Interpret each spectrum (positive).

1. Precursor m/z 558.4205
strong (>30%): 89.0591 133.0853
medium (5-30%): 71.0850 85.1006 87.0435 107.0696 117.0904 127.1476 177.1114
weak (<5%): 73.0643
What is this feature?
Tentatively CCCCCCCCCOCCOCCOCCOCCOCCOCCOCCOCCOCCO (C27H56O10, [M+NH4]+). Likely class: Organooxygen compounds. (p = 0.55). Retention 9.1 min.
Structure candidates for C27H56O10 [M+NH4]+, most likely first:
CCCCCCCCCOCCOCCOCCOCCOCCOCCOCCOCCOCCO: 0.55
something else: 0.45
Assigned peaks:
71.0850 C5H11+
73.0643 C4H9O+
85.1006 C6H13+
87.0435 C4H7O2+
89.0591 C4H9O2+
107.0696 C4H11O3+
117.0904 C6H13O2+
127.1476 C9H19+
133.0853 C6H13O3+
177.1114 C8H17O4+

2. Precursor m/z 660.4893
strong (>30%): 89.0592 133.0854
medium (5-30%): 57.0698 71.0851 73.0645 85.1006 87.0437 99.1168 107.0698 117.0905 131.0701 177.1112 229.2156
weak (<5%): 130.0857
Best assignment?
Tentatively CCCCCCCCCCOCCOCCOCCOCCOCCOCCOCCOCCOCCOCCOCCO or a related isomer (C32H66O12, [M+NH4]+). Likely class: Organooxygen compounds. (p = 0.60). Retention 9.4 min.
Structure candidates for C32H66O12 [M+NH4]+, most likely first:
CCCCCCCCCCOCCOCCOCCOCCOCCOCCOCCOCCOCCOCCOCCO: 0.60
something else: 0.40
Assigned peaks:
57.0698 C4H9+
71.0851 C5H11+
73.0645 C4H9O+
85.1006 C6H13+
87.0437 C4H7O2+
89.0592 C4H9O2+
99.1168 C7H15+
107.0698 C4H11O3+
117.0905 C6H13O2+
131.0701 C6H11O3+
133.0854 C6H13O3+
177.1112 C8H17O4+
229.2156 C14H29O2+

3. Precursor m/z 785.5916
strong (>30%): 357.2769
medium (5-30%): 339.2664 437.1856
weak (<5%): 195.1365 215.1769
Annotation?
Composition C48H81O8+; not identified further. A better scan would help confirm this. (p = 0.96). Retention 8.9 min.
Assigned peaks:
195.1365 C12H19O2+
339.2664 C24H35O+
357.2769 C24H37O2+

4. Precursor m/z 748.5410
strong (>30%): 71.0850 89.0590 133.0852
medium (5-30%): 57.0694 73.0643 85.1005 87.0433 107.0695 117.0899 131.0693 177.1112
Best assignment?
Tentatively CCCCCCCCCCOCCOCCOCCOCCOCCOCCOCCOCCOCCOCCOCCOCCOCCO or a related isomer (C36H74O14, [M+NH4]+). Likely class: Organooxygen compounds. (p = 0.60). Retention 9.4 min.
Structure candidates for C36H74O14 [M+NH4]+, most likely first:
CCCCCCCCCCOCCOCCOCCOCCOCCOCCOCCOCCOCCOCCOCCOCCOCCO: 0.60
something else: 0.40
Assigned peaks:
57.0694 C4H9+
71.0850 C5H11+
73.0643 C4H9O+
85.1005 C6H13+
87.0433 C4H7O2+
89.0590 C4H9O2+
107.0695 C4H11O3+
117.0899 C6H13O2+
131.0693 C6H11O3+
133.0852 C6H13O3+
177.1112 C8H17O4+

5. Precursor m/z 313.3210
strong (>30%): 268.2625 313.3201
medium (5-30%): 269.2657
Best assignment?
Likely N-[3-(dimethylamino)propyl]tetradecanamide, CCCCCCCCCCCCCC(=O)NCCCN(C)C or a close isomer (C19H40N2O, [M+H]+). Likely class: Fatty Acyls. (p = 0.81). Retention 8.9 min.
Structure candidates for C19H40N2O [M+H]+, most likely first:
N-[3-(dimethylamino)propyl]tetradecanamide, CCCCCCCCCCCCCC(=O)NCCCN(C)C: 0.81
something else: 0.19
Assigned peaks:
268.2625 C17H34NO+
313.3201 C19H41N2O+ (precursor)

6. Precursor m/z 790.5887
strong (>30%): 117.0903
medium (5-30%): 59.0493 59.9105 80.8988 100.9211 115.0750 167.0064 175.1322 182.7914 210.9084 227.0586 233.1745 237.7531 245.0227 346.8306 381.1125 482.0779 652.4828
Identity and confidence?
[M+NH4]+ of C39H80O14, probably CC(O)COC(C)COC(C)COC(C)COC(C)COC(C)COC(C)COC(C)COC(C)COC(C)COC(C)COC(C)COC(C)CO. Likely class: Organooxygen compounds. (p = 0.73). Retention 9.3 min.
Structure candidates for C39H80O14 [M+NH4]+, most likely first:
CC(O)COC(C)COC(C)COC(C)COC(C)COC(C)COC(C)COC(C)COC(C)COC(C)COC(C)COC(C)COC(C)CO: 0.73
something else: 0.27
Assigned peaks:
59.0493 C3H7O+
115.0750 C6H11O2+
117.0903 C6H13O2+
175.1322 C9H19O3+
233.1745 C12H25O4+

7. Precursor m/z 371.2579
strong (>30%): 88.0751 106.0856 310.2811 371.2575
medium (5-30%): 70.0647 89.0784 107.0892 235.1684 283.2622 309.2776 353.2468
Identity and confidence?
Composition C24H35O3+; not identified further. A better scan would help confirm this. Some main peaks are unassigned, so the spectrum may be mixed. Retention 9.3 min.

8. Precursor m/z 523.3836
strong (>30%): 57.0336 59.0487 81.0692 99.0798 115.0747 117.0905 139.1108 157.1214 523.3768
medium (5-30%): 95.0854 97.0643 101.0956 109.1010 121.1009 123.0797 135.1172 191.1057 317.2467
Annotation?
Ion C27H55O9+, likely [M+H]+ of C27H54O9; structure open. Likely class: Organooxygen compounds. (p = 0.88). Retention 9.2 min.
Structure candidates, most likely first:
PPG (9), CC(O)COC(C)COC(C)COC(C)COC(C)COC(C)COC(C)COC(C)COC(C)CO as [M+H-H2O]+: 0.16
C=CCOCC(C)OCC(C)OCC(C)OCC(C)OCC(C)OCC(C)OCC(C)OCC(C)O as [M+H]+ (in silico): 0.14
C=CCOC(C)COC(C)COC(C)COC(C)COC(C)COC(C)COC(C)COC(C)CO as [M+H]+ (in silico): 0.03
something else: 0.67
Assigned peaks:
57.0336 C3H5O+
59.0487 C3H7O+
81.0692 C6H9+
95.0854 C7H11+
97.0643 C6H9O+
99.0798 C6H11O+
101.0956 C6H13O+
109.1010 C8H13+
115.0747 C6H11O2+
117.0905 C6H13O2+
121.1009 C9H13+
123.0797 C8H11O+
139.1108 C9H15O+
157.1214 C9H17O2+
191.1057 C12H15O2+
523.3768 C27H55O9+ (precursor)

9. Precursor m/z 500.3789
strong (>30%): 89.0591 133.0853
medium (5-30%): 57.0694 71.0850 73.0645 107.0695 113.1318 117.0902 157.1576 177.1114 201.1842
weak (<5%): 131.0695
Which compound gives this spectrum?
Tentatively CCCCCCCCOCCOCCOCCOCCOCCOCCOCCOCCO (C24H50O9, [M+NH4]+). Likely class: Organooxygen compounds. (p = 0.65). Retention 8.6 min.
Structure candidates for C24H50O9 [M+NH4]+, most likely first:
CCCCCCCCOCCOCCOCCOCCOCCOCCOCCOCCO: 0.65
something else: 0.35
Assigned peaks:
57.0694 C4H9+
71.0850 C5H11+
73.0645 C4H9O+
89.0591 C4H9O2+
107.0695 C4H11O3+
113.1318 C8H17+
117.0902 C6H13O2+
131.0695 C6H11O3+
133.0853 C6H13O3+
157.1576 C10H21O+
177.1114 C8H17O4+
201.1842 C12H25O2+

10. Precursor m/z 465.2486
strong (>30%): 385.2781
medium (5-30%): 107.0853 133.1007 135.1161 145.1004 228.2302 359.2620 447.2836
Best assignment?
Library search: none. Formula: undetermined. Low-mass fragments fit 145.1004 C11H13+, 135.1161 C10H15+, 133.1007 C10H13+, 107.0853 C8H11+. Retention 9.1 min.

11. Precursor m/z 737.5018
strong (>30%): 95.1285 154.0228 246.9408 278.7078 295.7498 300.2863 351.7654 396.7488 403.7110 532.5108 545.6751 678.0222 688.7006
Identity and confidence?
Composition C36H74NaO13+; not identified further. Another ion of the same compound would help confirm this. Some main peaks are unassigned, so the spectrum may be mixed. Retention 9.0 min.

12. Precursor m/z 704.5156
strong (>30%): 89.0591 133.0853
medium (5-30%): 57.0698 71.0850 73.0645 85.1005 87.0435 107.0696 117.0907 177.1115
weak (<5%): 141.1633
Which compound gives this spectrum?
Tentatively CCCCCCCCCCOCCOCCOCCOCCOCCOCCOCCOCCOCCOCCOCCOCCO or a related isomer (C34H70O13, [M+NH4]+). Likely class: Organooxygen compounds. (p = 0.58). Retention 9.4 min.
Structure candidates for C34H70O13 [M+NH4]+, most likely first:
CCCCCCCCCCOCCOCCOCCOCCOCCOCCOCCOCCOCCOCCOCCOCCO: 0.58
something else: 0.42
Assigned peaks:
57.0698 C4H9+
71.0850 C5H11+
73.0645 C4H9O+
85.1005 C6H13+
87.0435 C4H7O2+
89.0591 C4H9O2+
107.0696 C4H11O3+
117.0907 C6H13O2+
133.0853 C6H13O3+
141.1633 C10H21+
177.1115 C8H17O4+

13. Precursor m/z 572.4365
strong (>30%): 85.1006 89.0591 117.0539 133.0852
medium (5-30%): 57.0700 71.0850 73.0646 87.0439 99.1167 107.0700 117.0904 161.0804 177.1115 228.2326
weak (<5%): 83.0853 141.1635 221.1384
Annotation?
Tentatively CCCCCCCCCCOCCOCCOCCOCCOCCOCCOCCOCCOCCO or a related isomer (C28H58O10, [M+NH4]+). Likely class: Organooxygen compounds. (p = 0.51). Retention 9.2 min.
Structure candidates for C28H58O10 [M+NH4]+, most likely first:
CCCCCCCCCCOCCOCCOCCOCCOCCOCCOCCOCCOCCO: 0.51
CC(C)CCCCCCCOCCOCCOCCOCCOCCOCCOCCOCCOCCO: 0.04
something else: 0.45
Assigned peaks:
57.0700 C4H9+
71.0850 C5H11+
73.0646 C4H9O+
83.0853 C6H11+
85.1006 C6H13+
87.0439 C4H7O2+
89.0591 C4H9O2+
99.1167 C7H15+
107.0700 C4H11O3+
117.0539 C5H9O3+
117.0904 C6H13O2+
133.0852 C6H13O3+
141.1635 C10H21+
161.0804 C7H13O4+
177.1115 C8H17O4+

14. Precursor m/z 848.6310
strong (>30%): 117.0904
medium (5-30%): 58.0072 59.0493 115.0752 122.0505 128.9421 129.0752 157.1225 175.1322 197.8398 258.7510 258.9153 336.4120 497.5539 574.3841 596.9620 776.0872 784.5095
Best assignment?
Tentatively CC(O)COC(C)COC(C)COC(C)COC(C)COC(C)COC(C)COC(C)COC(C)COC(C)COC(C)COC(C)COC(C)COC(C)CO (C42H86O15, [M+NH4]+). A better scan would help confirm this. (p = 0.60). Retention 9.6 min.
Structure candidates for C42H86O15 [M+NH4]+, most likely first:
CC(O)COC(C)COC(C)COC(C)COC(C)COC(C)COC(C)COC(C)COC(C)COC(C)COC(C)COC(C)COC(C)COC(C)CO: 0.60
something else: 0.40
Assigned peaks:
59.0493 C3H7O+
115.0752 C6H11O2+
117.0904 C6H13O2+
157.1225 C9H17O2+
175.1322 C9H19O3+

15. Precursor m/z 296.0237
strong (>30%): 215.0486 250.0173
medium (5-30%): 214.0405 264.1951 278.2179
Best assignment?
[M+H]+ of C14H11Cl2NO2, probably Diclofenac, O=C(O)Cc1ccccc1Nc1c(Cl)cccc1Cl. Likely class: Benzene and substituted derivatives. (p = 0.80). Retention 8.5 min.
Structure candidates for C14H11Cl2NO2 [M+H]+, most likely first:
Diclofenac, O=C(O)Cc1ccccc1Nc1c(Cl)cccc1Cl: 0.80
2-[3-amino-2-(2,6-dichlorophenyl)phenyl]acetic acid, Nc1cccc(CC(=O)O)c1-c1c(Cl)cccc1Cl: 0.05
something else: 0.15
Assigned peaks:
214.0405 C13H9ClN+
215.0486 C13H10ClN+•
250.0173 C13H10Cl2N+

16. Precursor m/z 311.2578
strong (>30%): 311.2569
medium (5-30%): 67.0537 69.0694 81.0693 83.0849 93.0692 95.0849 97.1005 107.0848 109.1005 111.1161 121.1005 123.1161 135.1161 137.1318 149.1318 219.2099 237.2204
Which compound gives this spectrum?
Ion C19H35O3+, likely [M+H-H2O]+ of C19H36O4; structure open. (p = 0.88). Retention 8.7 min.
Assigned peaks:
67.0537 C5H7+
69.0694 C5H9+
81.0693 C6H9+
83.0849 C6H11+
93.0692 C7H9+
95.0849 C7H11+
97.1005 C7H13+
107.0848 C8H11+
109.1005 C8H13+
111.1161 C8H15+
121.1005 C9H13+
123.1161 C9H15+
135.1161 C10H15+
137.1318 C10H17+
149.1318 C11H17+
219.2099 C16H27+
237.2204 C16H29O+
311.2569 C19H35O3+ (precursor)

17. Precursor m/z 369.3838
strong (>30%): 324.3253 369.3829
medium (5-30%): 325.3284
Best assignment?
Likely Stearamidopropyl dimethylamine, CCCCCCCCCCCCCCCCCC(=O)NCCCN(C)C or a close isomer (C23H48N2O, [M+H]+). Likely class: Fatty Acyls. (p = 0.80). Retention 9.5 min.
Structure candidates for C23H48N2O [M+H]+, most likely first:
Stearamidopropyl dimethylamine, CCCCCCCCCCCCCCCCCC(=O)NCCCN(C)C: 0.80
something else: 0.20
Assigned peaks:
324.3253 C21H42NO+
369.3829 C23H49N2O+ (precursor)

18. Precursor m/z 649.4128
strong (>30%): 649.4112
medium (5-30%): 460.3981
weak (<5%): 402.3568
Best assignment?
Composition C31H62NaO12+; not identified further. Another ion of the same compound would help confirm this. Retention 9.1 min.

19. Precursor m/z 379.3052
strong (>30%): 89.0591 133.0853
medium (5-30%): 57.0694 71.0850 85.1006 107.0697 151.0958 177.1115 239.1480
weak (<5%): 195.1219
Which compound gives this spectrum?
Tentatively 2-[2-[2-[2-(2-decoxyethoxy)ethoxy]ethoxy]ethoxy]ethanol, CCCCCCCCCCOCCOCCOCCOCCOCCO or a related isomer (C20H42O6, [M+H]+). Likely class: Organooxygen compounds. (p = 0.63). Retention 9.5 min.
Structure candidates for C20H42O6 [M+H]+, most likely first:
2-[2-[2-[2-(2-decoxyethoxy)ethoxy]ethoxy]ethoxy]ethanol, CCCCCCCCCCOCCOCCOCCOCCOCCO: 0.63
CCCCCCC(C)CCOCCOCCOCCOCCOCCO: 0.03
something else: 0.34
Assigned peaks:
57.0694 C4H9+
71.0850 C5H11+
85.1006 C6H13+
89.0591 C4H9O2+
107.0697 C4H11O3+
133.0853 C6H13O3+
151.0958 C6H15O4+
177.1115 C8H17O4+
195.1219 C8H19O5+
239.1480 C10H23O6+

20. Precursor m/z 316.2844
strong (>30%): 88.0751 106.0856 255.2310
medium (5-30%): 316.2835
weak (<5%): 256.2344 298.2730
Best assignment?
Likely N,N-bis(2-hydroxyethyl)tetradecanamide, CCCCCCCCCCCCCC(=O)N(CCO)CCO or a close isomer (C18H37NO3, [M+H]+). Likely class: Fatty Acyls. (p = 0.73). Retention 9.4 min.
Structure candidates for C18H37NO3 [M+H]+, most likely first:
N,N-bis(2-hydroxyethyl)tetradecanamide, CCCCCCCCCCCCCC(=O)N(CCO)CCO: 0.73
something else: 0.27
Assigned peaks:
88.0751 C4H10NO+
106.0856 C4H12NO2+
255.2310 C16H31O2+
298.2730 C18H36NO2+
316.2835 C18H38NO3+ (precursor)

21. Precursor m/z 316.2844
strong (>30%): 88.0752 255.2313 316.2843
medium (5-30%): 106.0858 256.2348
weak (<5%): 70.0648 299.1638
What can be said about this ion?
Likely N,N-bis(2-hydroxyethyl)tetradecanamide, CCCCCCCCCCCCCC(=O)N(CCO)CCO or a close isomer (C18H37NO3, [M+H]+). Likely class: Fatty Acyls. (p = 0.72). Retention 9.0 min.
Structure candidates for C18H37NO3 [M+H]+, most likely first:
N,N-bis(2-hydroxyethyl)tetradecanamide, CCCCCCCCCCCCCC(=O)N(CCO)CCO: 0.72
something else: 0.28
Assigned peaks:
70.0648 C4H8N+
88.0752 C4H10NO+
106.0858 C4H12NO2+
255.2313 C16H31O2+
316.2843 C18H38NO3+ (precursor)

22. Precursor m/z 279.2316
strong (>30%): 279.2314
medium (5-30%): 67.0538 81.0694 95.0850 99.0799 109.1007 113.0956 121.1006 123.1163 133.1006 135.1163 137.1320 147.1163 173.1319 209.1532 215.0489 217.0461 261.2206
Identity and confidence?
Likely the lipid FA 18:3 (C18H30O2, [M+H]+). (p = 0.79). Retention 8.6 min.
Assigned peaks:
67.0538 C5H7+
81.0694 C6H9+
95.0850 C7H11+
99.0799 C6H11O+
109.1007 C8H13+
113.0956 C7H13O+
121.1006 C9H13+
123.1163 C9H15+
133.1006 C10H13+
135.1163 C10H15+
137.1320 C10H17+
147.1163 C11H15+
209.1532 C13H21O2+
261.2206 C18H29O+
279.2314 C18H31O2+ (precursor)

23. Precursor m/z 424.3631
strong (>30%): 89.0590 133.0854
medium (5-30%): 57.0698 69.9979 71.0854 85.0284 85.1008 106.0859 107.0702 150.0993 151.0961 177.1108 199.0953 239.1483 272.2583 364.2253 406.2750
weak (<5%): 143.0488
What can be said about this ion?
Likely Laureth-5, CCCCCCCCCCCCOCCOCCOCCOCCOCCO or a close isomer (C22H46O6, [M+NH4]+). (p = 0.76). Retention 9.3 min.
Structure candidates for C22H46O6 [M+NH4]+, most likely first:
Laureth-5, CCCCCCCCCCCCOCCOCCOCCOCCOCCO: 0.76
CCCCCCCC(C)CCCOCCOCCOCCOCCOCCO: 0.04
CCCCCCC(C)CCCCOCCOCCOCCOCCOCCO: 0.03
something else: 0.17
Assigned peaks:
57.0698 C4H9+
71.0854 C5H11+
85.0284 C4H5O2+
85.1008 C6H13+
107.0702 C4H11O3+
151.0961 C6H15O4+
239.1483 C10H23O6+

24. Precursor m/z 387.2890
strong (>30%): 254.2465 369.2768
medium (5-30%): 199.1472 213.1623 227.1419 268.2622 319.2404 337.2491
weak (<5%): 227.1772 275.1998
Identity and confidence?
Likely Cholic Acid, Methyl Ester, COC(=O)CCC(C)C1CCC2C3C(O)CC4CC(O)CCC4(C)C3CC(O)C12C or a close isomer (C25H42O5, [M+H-2H2O]+). Some main peaks are unassigned, so the spectrum may be mixed. Retention 8.8 min.

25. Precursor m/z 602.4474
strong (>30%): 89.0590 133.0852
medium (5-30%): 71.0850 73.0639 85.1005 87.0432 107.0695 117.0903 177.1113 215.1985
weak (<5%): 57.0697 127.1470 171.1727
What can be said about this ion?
Tentatively CCCCCCCCCOCCOCCOCCOCCOCCOCCOCCOCCOCCOCCO (C29H60O11, [M+NH4]+). Likely class: Organooxygen compounds. (p = 0.60). Retention 9.0 min.
Structure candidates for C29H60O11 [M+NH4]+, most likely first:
CCCCCCCCCOCCOCCOCCOCCOCCOCCOCCOCCOCCOCCO: 0.60
something else: 0.40
Assigned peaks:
57.0697 C4H9+
71.0850 C5H11+
73.0639 C4H9O+
85.1005 C6H13+
87.0432 C4H7O2+
89.0590 C4H9O2+
107.0695 C4H11O3+
117.0903 C6H13O2+
127.1470 C9H19+
133.0852 C6H13O3+
171.1727 C11H23O+
177.1113 C8H17O4+
215.1985 C13H27O2+

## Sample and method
Source given for the study: environmental samples
Acquired on: LTQ Orbitrap Elite
Sample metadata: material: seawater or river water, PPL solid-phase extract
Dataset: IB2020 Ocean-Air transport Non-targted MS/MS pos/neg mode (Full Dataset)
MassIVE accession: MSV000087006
